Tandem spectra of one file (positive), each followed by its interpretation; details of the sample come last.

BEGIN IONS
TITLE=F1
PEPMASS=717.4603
89.0586 81 C4H9O2+
133.0860 101 C6H13O3+
171.1378 999 C10H19O2+
172.1399 93
177.1113 76
717.4637 149 C34H69O15+ (precursor)
END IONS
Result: [M+H]+ of C34H68O15, probably CCCCCCCC(=O)OCCOCCOCCOCCOCCOCCOCCOCCOCCOCCOCCOCCOCCO. Elutes at 5.0 min.
Chance of each structure for C34H68O15 [M+H]+: CCCCCCCC(=O)OCCOCCOCCOCCOCCOCCOCCOCCOCCOCCOCCOCCOCCO, p=75%; something else, p=25%

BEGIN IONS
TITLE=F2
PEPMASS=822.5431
89.0585 79
133.0856 94 C6H13O3+
171.1378 685 C10H19O2+
172.1429 57
259.1877 22
303.2150 26
789.3732 28
791.3851 103
792.4012 43
805.5126 58 C38H77O17+ loss of NH3
822.5408 999 C38H80NO17+ (precursor)
END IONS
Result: Best ion formula, uncertain: C38H80NO17+. Another ion of the same compound would help confirm this. Elutes at 5.1 min.

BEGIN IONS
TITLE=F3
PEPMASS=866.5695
89.0595 60 C4H9O2+
133.0855 172 C6H13O3+
171.1383 999 C10H19O2+
172.1422 81
177.1111 49
866.5687 621 C40H84NO18+ (precursor)
END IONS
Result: Tentatively CCCCCCCC(=O)OCCOCCOCCOCCOCCOCCOCCOCCOCCOCCOCCOCCOCCOCCOCCOCCO (C40H80O18, [M+NH4]+). Class: Fatty Acyls. A better scan would help confirm this. Elutes at 5.1 min.
Chance of each structure for C40H80O18 [M+NH4]+: CCCCCCCC(=O)OCCOCCOCCOCCOCCOCCOCCOCCOCCOCCOCCOCCOCCOCCOCCOCCO, p=68%; something else, p=32%

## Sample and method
Source: Homo sapiens
Mass spectrometer: maXis impact HD
Study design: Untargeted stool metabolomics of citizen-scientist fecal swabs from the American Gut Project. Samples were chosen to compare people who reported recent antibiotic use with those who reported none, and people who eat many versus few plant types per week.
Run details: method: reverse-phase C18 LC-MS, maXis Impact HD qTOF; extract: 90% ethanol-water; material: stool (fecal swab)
Data set: American Gut Phase 1 - Metabolomics
